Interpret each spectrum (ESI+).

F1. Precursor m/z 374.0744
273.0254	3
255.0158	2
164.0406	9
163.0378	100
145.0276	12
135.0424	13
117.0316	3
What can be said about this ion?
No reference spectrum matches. Formula candidates: C13H17N3O8P+ 0.23; C14H17ClN3O7+ 0.12. Retention time: 130 s.

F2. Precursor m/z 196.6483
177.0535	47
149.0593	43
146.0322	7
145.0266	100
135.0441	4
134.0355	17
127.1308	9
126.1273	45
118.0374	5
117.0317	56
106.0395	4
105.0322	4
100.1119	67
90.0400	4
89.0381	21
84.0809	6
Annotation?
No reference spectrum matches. Formula: undetermined. Retention time: 76 s.

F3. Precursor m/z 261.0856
189.0719	2
188.0694	26	C11H10NO2+
171.0621	8
170.0587	100	C11H8NO+
145.0744	4
142.0638	22	C10H8N+
118.0640	2
115.0534	5	C9H7+
Annotation?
[M+H]+ of C13H12N2O4; best candidate, uncertain: O=C(O)C1Cc2c([nH]c3ccccc23)C(C(=O)O)N1. Confidence 0.59. Retention time: 107 s.
Candidates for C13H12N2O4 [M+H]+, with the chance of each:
59% O=C(O)C1Cc2c([nH]c3ccccc23)C(C(=O)O)N1
41% not listed

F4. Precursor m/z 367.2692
367.2652	8	C19H35N4O3+ (precursor)
294.1865	5
293.1872	38
223.1131	14
222.1112	100	C12H16NO3+
188.0652	5
165.0527	9	C9H9O3+
146.0585	7	C9H8NO+
129.1372	16	C7H17N2+
123.0434	25	C7H7O2+
112.1106	26	C7H14N+
84.0797	8	C5H10N+
Which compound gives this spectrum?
[M+H]+ of C19H34N4O3; a weak lead is NCCCNCCCCNCCCNC(=O)CCc1ccc(O)c(O)c1 or something close to it. Class: Phenols. Confidence 0.53. Retention time: 97 s.
Candidates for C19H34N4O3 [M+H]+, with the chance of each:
45% NCCCNCCCCNCCCNC(=O)CCc1ccc(O)c(O)c1
5% NCCCNCCCCN(CCCN)C(=O)CCc1ccc(O)c(O)c1
50% not listed

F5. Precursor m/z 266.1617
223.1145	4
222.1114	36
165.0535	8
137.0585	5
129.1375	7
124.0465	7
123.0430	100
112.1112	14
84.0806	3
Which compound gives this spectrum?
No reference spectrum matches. Formula candidates: C12H20N5O2+ 0.11. Low-mass fragments fit 129.1375 C7H17N2+, 112.1112 C7H14N+. Retention time: 94 s.

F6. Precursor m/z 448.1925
448.1925	42	C19H26N7O6+ (precursor)
407.1733	6
406.1706	24	C18H24N5O6+
319.1507	3
303.1241	4
302.1227	32	C14H16N5O3+
301.1386	12
285.1158	3
284.1125	16
265.1416	2
260.1204	15
259.1173	100
230.0909	3
134.0610	2
132.0435	3
121.0643	3
Best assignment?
[M+H]+ of C19H25N7O6; best candidate, uncertain: NC1=NC2NCC(CNc3ccc(C(=O)NC(CCC(=O)O)C(=O)O)cc3)NC2C(=O)N1. Class: Carboxylic acids and derivatives. Confidence 0.58. Retention time: 113 s.
Candidates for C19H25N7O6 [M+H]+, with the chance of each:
58% NC1=NC2NCC(CNc3ccc(C(=O)NC(CCC(=O)O)C(=O)O)cc3)NC2C(=O)N1
42% not listed

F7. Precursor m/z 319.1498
319.1510	9	C14H19N6O3+ (precursor)
303.1293	5
302.1228	44	C14H16N5O3+
286.0657	8
284.1127	21	C14H14N5O2+
278.1263	15
277.1288	100	C13H17N4O3+
260.1199	6
259.1172	34	C13H15N4O2+
257.1028	5	C13H13N4O2+
242.0884	4	C13H12N3O2+
233.1338	4
232.0831	4
231.0737	39	C12H11N2O3+
202.0929	5	C6H12N5O3+
187.0887	6
176.0667	5
151.0619	9
150.0519	13
132.0456	6
Best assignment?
Best ion formula, uncertain: C14H19N6O3+. Confidence 0.77. Retention time: 125 s.

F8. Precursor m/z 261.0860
188.0691	27	C11H10NO2+
171.0614	8
170.0588	100	C11H8NO+
145.0745	4	C9H9N2+
143.0670	3
142.0639	24	C10H8N+
118.0646	2
115.0534	5	C9H7+
Identity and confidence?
[M+H]+ of C13H12N2O4; best candidate, uncertain: O=C(O)C1Cc2c([nH]c3ccccc23)C(C(=O)O)N1. Confidence 0.59. Retention time: 105 s.
Candidates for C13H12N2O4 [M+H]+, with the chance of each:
59% O=C(O)C1Cc2c([nH]c3ccccc23)C(C(=O)O)N1
41% not listed

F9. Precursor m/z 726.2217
377.0827	8	C18H17O9+
356.1048	5
355.1009	27	C16H19O9+
164.0410	10
163.0377	100	C9H7O3+
Best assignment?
[2M+NH4]+ of C16H18O9; a weak lead is Chlorogenic Acid, O=C(C=Cc1ccc(O)c(O)c1)OC1CC(O)(C(=O)O)CC(O)C1O or something close to it. This ion alone may not settle the call. Confidence 0.67. Retention time: 124 s.

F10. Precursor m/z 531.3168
531.3161	30	C28H43N4O6+ (precursor)
294.1879	19
293.1849	100
223.1146	12
222.1113	86	C12H16NO3+
165.0535	4
123.0428	3
Best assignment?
Likely Kukoamine A, O=C(CCc1ccc(O)c(O)c1)NCCCNCCCCNCCCNC(=O)CCc1ccc(O)c(O)c1 (C28H42N4O6, [M+H]+). Class: Phenols. Confidence 0.80. Retention time: 94 s.
Candidates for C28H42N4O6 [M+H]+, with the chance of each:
80% Kukoamine A, O=C(CCc1ccc(O)c(O)c1)NCCCNCCCCNCCCNC(=O)CCc1ccc(O)c(O)c1
14% Kukoamine B, NCCCN(CCCCNCCCNC(=O)CCc1ccc(O)c(O)c1)C(=O)CCc1ccc(O)c(O)c1
6% not listed

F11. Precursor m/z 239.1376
239.1371	38	C12H19N2O3+ (precursor)
231.0164	16
221.1261	29	C12H17N2O2+
213.0032	9
204.1192	8
203.1159	79	C12H15N2O+
191.1164	7	C11H15N2O+
185.1049	10	C12H13N2+
177.1029	12	C10H13N2O+
176.1256	6
175.1219	75	C11H15N2+
174.1137	10
173.1048	25	C11H13N2+
164.0423	11
163.0378	100
162.1074	12
161.1050	72	C10H13N2+
161.0110	9
150.1124	7
149.1064	44	C9H13N2+
148.0981	38
147.0900	31	C9H11N2+
145.0272	24
142.9990	19
135.0429	40	C8H7O2+
124.9897	22
117.0329	19	C8H5O+
89.0375	14	C7H5+
Best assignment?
Ion C12H19N2O3+, likely [M+H]+ of C12H18N2O3; structure open. Confidence 0.93. Retention time: 127 s.
Candidates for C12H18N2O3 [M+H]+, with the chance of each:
13% OCC(O)C(O)Cc1cnc2c(n1)CCCC2 (in silico)
4% Cc1cc(C2CC(O)C(CO)O2)c(C)nc1N
83% not listed

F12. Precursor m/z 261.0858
189.0747	5
188.0695	24	C11H10NO2+
171.0628	7
170.0589	100	C11H8NO+
145.0751	7	C9H9N2+
143.0676	3
142.0640	26	C10H8N+
140.0483	3
115.0530	5	C9H7+
Identity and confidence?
[M+H]+ of C13H12N2O4; best candidate, uncertain: O=C(O)C1Cc2c([nH]c3ccccc23)C(C(=O)O)N1. Confidence 0.59. Retention time: 89 s.
Candidates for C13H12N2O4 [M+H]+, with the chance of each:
59% O=C(O)C1Cc2c([nH]c3ccccc23)C(C(=O)O)N1
41% not listed

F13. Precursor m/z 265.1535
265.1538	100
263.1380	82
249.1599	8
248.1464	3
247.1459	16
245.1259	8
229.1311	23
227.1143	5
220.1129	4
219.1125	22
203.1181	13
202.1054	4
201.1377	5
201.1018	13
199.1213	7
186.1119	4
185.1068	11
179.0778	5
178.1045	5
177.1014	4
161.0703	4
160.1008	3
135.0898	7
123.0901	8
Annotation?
Ion C14H21N2O3+, likely [M+H]+ of C14H20N2O3; structure open. Retention time: 84 s.

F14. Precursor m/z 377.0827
377.0827	60	C16H18NaO9+ (precursor)
359.0776	14
342.0948	13
324.0869	10
317.1147	8
300.0828	22
299.1075	7
274.1066	12
273.0268	22
272.0894	12
255.0169	15
237.0038	9
228.0993	10
218.0623	8
215.0514	17
197.0391	7
165.0535	18	C9H9O3+
164.0410	26
163.0374	100	C9H7O3+
161.0136	6
147.0432	11	C9H7O2+
145.0274	15	C9H5O2+
144.0785	14
143.0000	8
136.0456	8
135.0424	36
123.0428	10	C7H7O2+
117.0322	18	C8H5O+
Best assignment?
[M+Na]+ of C16H18O9; best candidate, uncertain: Chlorogenic Acid, O=C(C=Cc1ccc(O)c(O)c1)OC1CC(O)(C(=O)O)CC(O)C1O. Confidence 0.51. Retention time: 129 s.
Candidates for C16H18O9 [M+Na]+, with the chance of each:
51% Chlorogenic Acid, O=C(C=Cc1ccc(O)c(O)c1)OC1CC(O)(C(=O)O)CC(O)C1O
13% Cryptochlorogenic acid, O=C(C=Cc1ccc(O)c(O)c1)OC1C(O)CC(O)(C(=O)O)CC1O
5% 1-Caffeoylquinic acid, O=C(C=Cc1ccc(O)c(O)c1)OC1(C(=O)O)CC(O)C(O)C(O)C1
31% not listed

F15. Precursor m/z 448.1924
448.1930	41	C19H26N7O6+ (precursor)
407.1735	6
406.1711	25	C18H24N5O6+
319.1502	2
303.1276	4
302.1237	30	C14H16N5O3+
301.1391	10
285.1152	3
284.1131	18
260.1207	17
259.1175	100
230.0912	4	C12H12N3O2+
216.1115	2
202.0965	2
168.0856	2
132.0430	3
What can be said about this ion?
[M+H]+ of C19H25N7O6; best candidate, uncertain: NC1=NC2NCC(CNc3ccc(C(=O)NC(CCC(=O)O)C(=O)O)cc3)NC2C(=O)N1. Class: Carboxylic acids and derivatives. Confidence 0.59. Retention time: 115 s.
Candidates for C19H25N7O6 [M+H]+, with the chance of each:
59% NC1=NC2NCC(CNc3ccc(C(=O)NC(CCC(=O)O)C(=O)O)cc3)NC2C(=O)N1
41% not listed

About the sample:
Source: Solanum tuberosum
Mass spectrometer: maXis
Study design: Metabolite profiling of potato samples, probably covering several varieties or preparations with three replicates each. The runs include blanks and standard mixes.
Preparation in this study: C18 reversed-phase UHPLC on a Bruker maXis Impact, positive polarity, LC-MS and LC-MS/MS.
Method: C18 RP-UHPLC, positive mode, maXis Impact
Project: Food potato 2018
Tags: Food, potato
MassIVE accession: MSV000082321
